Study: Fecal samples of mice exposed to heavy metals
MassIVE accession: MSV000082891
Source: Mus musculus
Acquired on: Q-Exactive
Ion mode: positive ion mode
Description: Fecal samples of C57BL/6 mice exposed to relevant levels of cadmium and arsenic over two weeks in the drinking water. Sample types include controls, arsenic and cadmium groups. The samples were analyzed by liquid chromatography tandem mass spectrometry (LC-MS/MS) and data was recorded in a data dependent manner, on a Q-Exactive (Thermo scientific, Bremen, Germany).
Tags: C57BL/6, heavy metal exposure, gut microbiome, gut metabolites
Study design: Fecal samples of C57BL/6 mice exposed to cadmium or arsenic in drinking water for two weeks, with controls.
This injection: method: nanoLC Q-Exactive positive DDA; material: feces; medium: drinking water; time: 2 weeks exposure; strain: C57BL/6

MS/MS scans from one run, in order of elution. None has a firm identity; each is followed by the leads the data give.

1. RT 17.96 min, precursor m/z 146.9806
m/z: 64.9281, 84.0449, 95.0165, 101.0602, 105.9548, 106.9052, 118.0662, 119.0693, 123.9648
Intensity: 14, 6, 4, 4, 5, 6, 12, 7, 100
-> Reads as inorganic or metal-containing ion. Confidence 0.80.

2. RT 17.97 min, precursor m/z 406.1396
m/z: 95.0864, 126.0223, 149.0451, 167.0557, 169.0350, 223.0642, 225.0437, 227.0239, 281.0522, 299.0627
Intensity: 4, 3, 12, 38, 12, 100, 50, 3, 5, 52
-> Reads as siloxane background ion. Confidence 0.95.

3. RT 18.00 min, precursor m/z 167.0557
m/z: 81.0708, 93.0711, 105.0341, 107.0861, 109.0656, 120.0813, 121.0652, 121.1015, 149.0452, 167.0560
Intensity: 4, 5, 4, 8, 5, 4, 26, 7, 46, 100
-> Reads as siloxane background ion. Confidence 0.95.

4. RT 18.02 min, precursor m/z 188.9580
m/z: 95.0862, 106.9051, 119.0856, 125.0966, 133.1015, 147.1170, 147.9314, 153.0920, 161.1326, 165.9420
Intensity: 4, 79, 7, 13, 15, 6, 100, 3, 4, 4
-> Reads as inorganic or metal-containing ion. This scan alone may not settle the call. Confidence 0.78.

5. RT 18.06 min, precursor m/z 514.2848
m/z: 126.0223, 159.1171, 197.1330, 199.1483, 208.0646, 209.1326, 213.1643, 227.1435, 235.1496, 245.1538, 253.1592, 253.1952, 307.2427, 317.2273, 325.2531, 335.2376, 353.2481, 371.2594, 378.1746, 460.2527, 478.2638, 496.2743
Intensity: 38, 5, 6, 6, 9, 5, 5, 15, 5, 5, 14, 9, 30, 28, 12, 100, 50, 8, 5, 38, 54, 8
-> [M+H]+ of C26H43NO7S; best candidate, uncertain: 7-oxo-taurodeoxycholate, CC(CCC(=O)NCCS(=O)(=O)O)C1CCC2C3C(=O)CC4CC(O)CCC4(C)C3CC(O)C12C. Class: Steroids and steroid derivatives. Confidence 0.69.
Peak assignments: 126.0223: C2H8NO3S+ | 159.1171: C12H15+ | 197.1330: C15H17+ | 199.1483: C15H19+ | 208.0646: C7H14NO4S+ | 209.1326: C16H17+ | 213.1643: C16H21+ | 227.1435: C16H19O+ | 235.1496: C18H19+ | 245.1538: C16H21O2+ | 253.1592: C18H21O+ | 253.1952: C19H25+ | 307.2427: C23H31+ | 317.2273: C24H29+ | 325.2531: C23H33O+ | 335.2376: C24H31O+ | 353.2481: C24H33O2+ | 371.2594: C24H35O3+ | 460.2527: C26H38NO4S+ (3 H2O lost) | 478.2638: C26H40NO5S+ (2 H2O lost) | 496.2743: C26H42NO6S+ (H2O lost)
Structure candidates for C26H43NO7S [M+H]+, most likely first: 7-oxo-taurodeoxycholate, CC(CCC(=O)NCCS(=O)(=O)O)C1CCC2C3C(=O)CC4CC(O)CCC4(C)C3CC(O)C12C 0.69 | not listed 0.31

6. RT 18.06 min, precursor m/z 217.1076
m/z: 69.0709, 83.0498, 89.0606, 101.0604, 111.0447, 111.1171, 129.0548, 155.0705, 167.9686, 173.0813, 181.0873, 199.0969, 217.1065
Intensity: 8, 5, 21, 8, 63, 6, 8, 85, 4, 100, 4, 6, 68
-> [M+H]+ of C10H16O5; best candidate, uncertain: Lactone G (AA-DEG), O=C1CCCCC(=O)OCCOCCO1. This scan alone may not settle the call. Confidence 0.58.
Peak assignments: 69.0709: C5H9+ | 83.0498: C5H7O+ | 89.0606: C4H9O2+ | 101.0604: C5H9O2+ | 111.0447: C6H7O2+ | 111.1171: C8H15+ | 129.0548: C6H9O3+ (C4H8O2 lost) | 155.0705: C8H11O3+ (C2H6O2 lost) | 173.0813: C8H13O4+ (C2H4O lost) | 199.0969: C10H15O4+ (H2O lost) | 217.1065: C10H17O5+ (precursor)
Structure candidates for C10H16O5 [M+H]+, most likely first: Lactone G (AA-DEG), O=C1CCCCC(=O)OCCOCCO1 0.58 | not listed 0.42

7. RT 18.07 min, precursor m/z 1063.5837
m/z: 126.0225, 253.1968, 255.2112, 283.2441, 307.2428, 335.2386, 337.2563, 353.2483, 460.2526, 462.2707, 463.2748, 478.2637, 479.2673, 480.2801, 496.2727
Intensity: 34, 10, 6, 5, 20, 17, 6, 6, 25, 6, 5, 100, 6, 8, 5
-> Best ion formula, uncertain: C52H91N2O16S2+. Class: Steroids and steroid derivatives. Confidence 0.66.
Peak assignments: 126.0225: C2H8NO3S+ | 253.1968: C19H25+ | 255.2112: C19H27+ | 283.2441: C21H31+ | 337.2563: C21H37OS+ | 460.2526: C26H38NO4S+ | 480.2801: C26H42NO5S+

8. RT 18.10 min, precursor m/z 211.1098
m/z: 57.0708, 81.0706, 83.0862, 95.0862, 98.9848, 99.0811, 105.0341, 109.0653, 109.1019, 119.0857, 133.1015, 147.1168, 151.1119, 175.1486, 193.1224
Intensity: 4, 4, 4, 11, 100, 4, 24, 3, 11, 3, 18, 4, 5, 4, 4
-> [M+H]+ of C8H19O4P; a weak lead is Di-n-butyl phosphate, CCCCOP(=O)(O)OCCCC or something close to it. Class: Organic phosphoric acids and derivatives. Confidence 0.52.
Peak assignments: 81.0706: C6H9+ | 95.0862: C7H11+ | 98.9848: H4O4P+ | 109.1019: C8H13+
Structure candidates for C8H19O4P [M+H]+, most likely first: Di-n-butyl phosphate, CCCCOP(=O)(O)OCCCC 0.37 | not listed 0.63
